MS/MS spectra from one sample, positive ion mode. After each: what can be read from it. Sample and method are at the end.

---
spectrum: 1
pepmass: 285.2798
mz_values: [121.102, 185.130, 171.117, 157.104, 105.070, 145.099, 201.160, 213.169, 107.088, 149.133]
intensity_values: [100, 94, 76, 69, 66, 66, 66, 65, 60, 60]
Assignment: Best ion formula, uncertain: C18H37O2+. This scan alone may not settle the call. Much of the strong signal is not assigned to this ion. Observed at 11.6 min.

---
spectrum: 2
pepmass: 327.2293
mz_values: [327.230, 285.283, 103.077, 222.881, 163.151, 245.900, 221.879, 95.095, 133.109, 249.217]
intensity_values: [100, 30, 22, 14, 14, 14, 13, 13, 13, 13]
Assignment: Best ion formula, uncertain: C22H31O2+. This scan alone may not settle the call. Much of the strong signal is not assigned to this ion. Observed at 11.8 min.

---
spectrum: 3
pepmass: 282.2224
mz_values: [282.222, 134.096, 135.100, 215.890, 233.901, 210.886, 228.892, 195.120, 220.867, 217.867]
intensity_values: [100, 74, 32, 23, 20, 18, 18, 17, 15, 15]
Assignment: Best ion formula, uncertain: C20H28N+. This scan alone may not settle the call. Much of the strong signal is not assigned to this ion. Observed at 12.3 min.

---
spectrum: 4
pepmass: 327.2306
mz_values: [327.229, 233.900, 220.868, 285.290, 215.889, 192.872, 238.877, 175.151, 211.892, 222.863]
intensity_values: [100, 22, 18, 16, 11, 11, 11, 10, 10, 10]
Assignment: Best ion formula, uncertain: C20H32NaO2+. This scan alone may not settle the call. Observed at 12.3 min.

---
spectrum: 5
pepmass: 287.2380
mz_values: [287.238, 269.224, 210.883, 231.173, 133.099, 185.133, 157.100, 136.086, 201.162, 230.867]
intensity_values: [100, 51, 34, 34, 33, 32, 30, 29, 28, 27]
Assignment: The ion is C20H31O+. Much of the strong signal is not assigned to this ion. Observed at 12.3 min.

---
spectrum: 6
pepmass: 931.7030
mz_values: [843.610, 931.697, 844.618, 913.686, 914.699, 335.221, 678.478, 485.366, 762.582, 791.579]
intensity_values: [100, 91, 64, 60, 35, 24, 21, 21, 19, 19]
assignment: ["C52H84NaO7+ loss of C5H12O", "C57H96NaO8+ (precursor)", null, "C57H94NaO7+ loss of H2O", null, null, null, null, null, null]
Assignment: Best ion formula, uncertain: C57H96NaO8+. Observed at 12.4 min.

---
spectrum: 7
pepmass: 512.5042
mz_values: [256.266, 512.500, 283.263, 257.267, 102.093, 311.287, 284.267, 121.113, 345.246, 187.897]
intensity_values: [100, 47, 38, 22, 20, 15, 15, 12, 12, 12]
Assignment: Best ion formula, uncertain: C32H66NO3+. Observed at 12.9 min.

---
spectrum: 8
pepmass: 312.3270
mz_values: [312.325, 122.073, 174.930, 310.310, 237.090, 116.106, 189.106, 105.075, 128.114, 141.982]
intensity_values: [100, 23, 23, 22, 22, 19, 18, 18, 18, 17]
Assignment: Best ion formula, uncertain: C20H42NO+. The call may need more than this one scan. Much of the strong signal is not assigned to this ion. Observed at 13.2 min.

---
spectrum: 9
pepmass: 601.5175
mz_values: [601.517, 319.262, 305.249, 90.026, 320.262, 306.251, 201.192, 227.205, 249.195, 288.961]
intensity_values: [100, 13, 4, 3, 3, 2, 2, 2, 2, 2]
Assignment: Best ion formula, uncertain: C39H69O4+. Observed at 13.2 min.

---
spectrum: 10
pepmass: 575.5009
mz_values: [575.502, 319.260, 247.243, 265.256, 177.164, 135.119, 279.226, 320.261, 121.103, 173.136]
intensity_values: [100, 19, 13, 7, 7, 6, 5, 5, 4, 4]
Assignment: By mass alone: 135.119 C10H15+, 121.103 C9H13+. Observed at 13.2 min.

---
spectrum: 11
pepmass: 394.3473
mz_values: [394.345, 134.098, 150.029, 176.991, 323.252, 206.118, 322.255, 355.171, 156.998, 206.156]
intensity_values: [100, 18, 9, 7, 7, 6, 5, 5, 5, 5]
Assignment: Best ion formula, uncertain: C28H44N+. This scan alone may not settle the call. Observed at 13.3 min.

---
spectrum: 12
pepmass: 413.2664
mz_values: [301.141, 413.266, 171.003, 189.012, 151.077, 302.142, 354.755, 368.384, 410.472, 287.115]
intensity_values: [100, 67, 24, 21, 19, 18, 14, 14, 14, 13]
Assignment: Tentatively Diisooctyl phthalate, CC(C)CCCCCOC(=O)c1ccccc1C(=O)OCCCCCC(C)C or a related isomer (C24H38O4, [M+Na]+). Observed at 13.4 min.

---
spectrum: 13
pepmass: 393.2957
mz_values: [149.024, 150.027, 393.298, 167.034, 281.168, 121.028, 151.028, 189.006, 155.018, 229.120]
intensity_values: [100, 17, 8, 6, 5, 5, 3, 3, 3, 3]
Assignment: Best ion formula, uncertain: C22H42NaO4+. This scan alone may not settle the call. Observed at 13.4 min.

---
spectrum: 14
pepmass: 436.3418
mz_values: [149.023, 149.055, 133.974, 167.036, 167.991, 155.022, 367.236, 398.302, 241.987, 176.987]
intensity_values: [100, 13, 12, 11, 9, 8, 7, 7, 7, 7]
assignment: ["C8H5O3+", null, null, "C8H7O4+", null, null, null, null, null, null]
Assignment: Best ion formula, uncertain: C26H46NO4+. (p = 0.84). Observed at 13.5 min.

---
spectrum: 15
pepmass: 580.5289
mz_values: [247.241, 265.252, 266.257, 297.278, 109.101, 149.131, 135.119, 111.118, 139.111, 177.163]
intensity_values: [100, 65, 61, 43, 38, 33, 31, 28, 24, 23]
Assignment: By mass alone: 135.119 C10H15+, 111.118 C8H15+. Observed at 13.6 min.

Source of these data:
Sample origin: Homo sapiens
Mass spectrometer: maXis
Sample: a blank or control run
Study design: MS/MS data were collected from human stool samples in a time course study.
Material: stool
Method: maXis instrument, MS/MS
Data set: Human Stool Study from Human Stool
